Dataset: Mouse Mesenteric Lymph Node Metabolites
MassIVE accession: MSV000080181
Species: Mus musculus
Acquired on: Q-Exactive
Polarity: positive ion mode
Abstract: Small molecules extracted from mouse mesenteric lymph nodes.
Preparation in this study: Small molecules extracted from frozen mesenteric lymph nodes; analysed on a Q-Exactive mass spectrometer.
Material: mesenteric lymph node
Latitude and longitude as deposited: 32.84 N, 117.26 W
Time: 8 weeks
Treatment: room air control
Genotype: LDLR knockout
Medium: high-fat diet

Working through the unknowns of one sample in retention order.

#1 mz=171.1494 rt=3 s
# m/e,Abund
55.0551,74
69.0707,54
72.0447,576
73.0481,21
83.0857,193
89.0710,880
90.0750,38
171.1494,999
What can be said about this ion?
C9H19N2O+; most likely C9H18N2O as [M+H]+. No structure assigned.
Fragment ions: m/z 55.0551 C4H7+ (C5H12N2O lost); m/z 69.0707 C5H9+ (C4H10N2O lost); m/z 72.0447 C3H6NO+ (C6H13N lost); m/z 83.0857 C6H11+ (C3H8N2O lost); m/z 89.0710 C3H9N2O+ (C6H10 lost); m/z 171.1494 precursor
Candidates for C9H18N2O [M+H]+, with the chance of each: 3-Cyclohexyl-1,1-dimethylurea, CN(C)C(=O)NC1CCCCC1, p=17%; other, p=83%

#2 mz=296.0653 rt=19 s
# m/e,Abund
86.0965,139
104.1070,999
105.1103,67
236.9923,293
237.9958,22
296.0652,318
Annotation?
Likely Glycero-3-phosphocholine, C[N+](C)(C)CCOP(=O)([O-])OCC(O)CO or a close isomer (C8H20NO6P, [M+K]+). Likely class: Glycerophospholipids.
Fragment ions: m/z 86.0965 C5H12N+; m/z 104.1070 C5H14NO+ (C3H6KO5P lost); m/z 236.9923 C5H11KO6P+ (C3H9N lost); m/z 296.0652 precursor
Candidates for C8H20NO6P [M+K]+, with the chance of each: Glycero-3-phosphocholine, C[N+](C)(C)CCOP(=O)([O-])OCC(O)CO, p=43%; other, p=57%

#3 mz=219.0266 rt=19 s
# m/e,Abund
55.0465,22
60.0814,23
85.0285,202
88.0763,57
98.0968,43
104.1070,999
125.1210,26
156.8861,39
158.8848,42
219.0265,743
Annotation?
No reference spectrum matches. No formula scored well. Small ions: 85.0285 C4H5O2+. Often a marker: 85.0285 (the acylcarnitine marker); isomers are possible.

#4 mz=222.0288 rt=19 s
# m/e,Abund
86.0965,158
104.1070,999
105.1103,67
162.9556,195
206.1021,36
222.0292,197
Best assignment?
Likely Phosphocholine, C[N+](C)(C)CCOP(=O)([O-])O (C5H14NO4P, [M+K]+). This scan alone may not settle the call.
Fragment ions: m/z 86.0965 C5H12N+ (H2KO4P lost); m/z 104.1070 C5H14NO+ choline; m/z 162.9556 C2H5KO4P+ (C3H9N lost); m/z 222.0292 precursor
Candidates for C5H14NO4P [M+K]+, with the chance of each: Phosphocholine, C[N+](C)(C)CCOP(=O)([O-])O, p=76%; other, p=24%

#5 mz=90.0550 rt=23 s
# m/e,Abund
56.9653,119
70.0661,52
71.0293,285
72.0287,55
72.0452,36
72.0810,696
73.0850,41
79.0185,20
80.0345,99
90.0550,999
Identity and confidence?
Composition C3H8NO2+; not identified further. May be an in-source fragment.

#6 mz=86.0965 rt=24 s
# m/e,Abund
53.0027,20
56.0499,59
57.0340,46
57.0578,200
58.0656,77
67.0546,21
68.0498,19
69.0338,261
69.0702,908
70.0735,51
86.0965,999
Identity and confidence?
C5H12N+; most likely C5H11N as [M+H]+. No structure assigned.
Fragment ions: m/z 56.0499 C3H6N+ (C2H6 lost); m/z 58.0656 C3H8N+ (C2H4 lost); m/z 69.0702 C5H9+ (NH3 lost); m/z 86.0965 precursor

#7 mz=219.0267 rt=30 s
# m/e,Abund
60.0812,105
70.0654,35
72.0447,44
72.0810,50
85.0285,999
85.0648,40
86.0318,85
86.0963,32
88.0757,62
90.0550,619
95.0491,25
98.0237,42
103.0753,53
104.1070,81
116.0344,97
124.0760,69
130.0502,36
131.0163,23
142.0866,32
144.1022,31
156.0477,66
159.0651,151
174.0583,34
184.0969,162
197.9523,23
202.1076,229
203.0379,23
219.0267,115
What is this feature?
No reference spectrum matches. No formula scored well. Small ions: 116.0344 C4H6NO3+, 90.0550 C3H8NO2+, 85.0285 C4H5O2+. Often a marker: 85.0285 (the acylcarnitine marker); isomers are possible.

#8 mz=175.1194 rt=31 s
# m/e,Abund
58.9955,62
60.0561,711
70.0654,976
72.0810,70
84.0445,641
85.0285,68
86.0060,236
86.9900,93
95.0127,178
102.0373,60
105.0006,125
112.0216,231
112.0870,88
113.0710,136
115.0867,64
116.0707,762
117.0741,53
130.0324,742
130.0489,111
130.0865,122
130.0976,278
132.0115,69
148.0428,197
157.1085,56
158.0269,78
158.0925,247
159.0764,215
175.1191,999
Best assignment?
Tentatively Arginine, NC(N)=NCCCC(N)C(=O)O (C6H14N4O2, [M+H]+). Likely class: Carboxylic acids and derivatives.
Fragment ions: m/z 70.0654 C4H8N+ (C2H7N3O2 lost); m/z 72.0810 C4H10N+ (C2H5N3O2 lost); m/z 84.0445 C4H6NO+ (C2H9N3O lost); m/z 85.0285 C4H5O2+ (C2H10N4 lost); m/z 112.0870 C5H10N3+ (CH5NO2 lost); m/z 113.0710 C5H9N2O+ (CH6N2O lost); m/z 115.0867 C5H11N2O+ (CH4N2O lost); m/z 116.0707 C5H10NO2+ (CH5N3 lost); m/z 130.0976 C5H12N3O+ (CH3NO lost); m/z 157.1085 C6H13N4O+ (H2O lost); m/z 158.0925 C6H12N3O2+ (NH3 lost); m/z 175.1191 precursor
Candidates for C6H14N4O2 [M+H]+, with the chance of each: Arginine, NC(N)=NCCCC(N)C(=O)O, p=52%; other, p=48%
